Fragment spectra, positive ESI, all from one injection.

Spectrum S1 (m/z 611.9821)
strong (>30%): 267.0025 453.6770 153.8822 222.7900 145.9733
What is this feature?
Reads as inorganic or metal-containing ion. tR 30.8 min. Collision energy 55.

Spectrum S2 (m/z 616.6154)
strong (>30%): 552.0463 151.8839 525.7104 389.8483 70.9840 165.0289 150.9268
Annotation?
Reads as inorganic or metal-containing ion. tR 31.0 min. Collision energy 55.

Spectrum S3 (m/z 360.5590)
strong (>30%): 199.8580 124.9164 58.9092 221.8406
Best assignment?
Reads as inorganic or metal-containing ion. tR 31.8 min. Collision energy 55.

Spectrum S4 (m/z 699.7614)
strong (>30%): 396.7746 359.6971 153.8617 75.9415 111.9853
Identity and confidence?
Reads as inorganic or metal-containing ion. tR 31.9 min. Collision energy 55.

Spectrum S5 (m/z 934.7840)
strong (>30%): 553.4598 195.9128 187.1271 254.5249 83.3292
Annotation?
Ion formula probably C60H104NO6+. Much of the strong signal is not assigned to this ion. tR 32.0 min. Collision energy 55.

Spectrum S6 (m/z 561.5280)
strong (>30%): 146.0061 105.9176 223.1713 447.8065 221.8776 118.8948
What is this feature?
Reads as inorganic or metal-containing ion. tR 32.0 min. Collision energy 55.

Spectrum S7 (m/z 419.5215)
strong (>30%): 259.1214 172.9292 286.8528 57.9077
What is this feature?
Reads as inorganic or metal-containing ion. tR 32.0 min. Collision energy 55.

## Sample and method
Listed for the study as a whole: Human (Intestinal bacteria), Mouse (Intestinal bacteria), Bacteroides (B.fragilis and B.thetaiotaomicron)
MS platform: Thermo Q-Exactive HF
Study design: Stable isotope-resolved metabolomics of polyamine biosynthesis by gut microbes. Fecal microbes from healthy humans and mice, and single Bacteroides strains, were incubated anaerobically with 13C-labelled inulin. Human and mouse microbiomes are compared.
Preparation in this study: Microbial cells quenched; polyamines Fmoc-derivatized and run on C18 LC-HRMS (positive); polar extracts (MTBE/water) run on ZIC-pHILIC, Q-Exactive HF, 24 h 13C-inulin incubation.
Sample metadata: material: microbial cells; treatment: 13C-labelled inulin tracer; method: Fmoc-derivatization-LC-HRMS; time: 24 h
Project: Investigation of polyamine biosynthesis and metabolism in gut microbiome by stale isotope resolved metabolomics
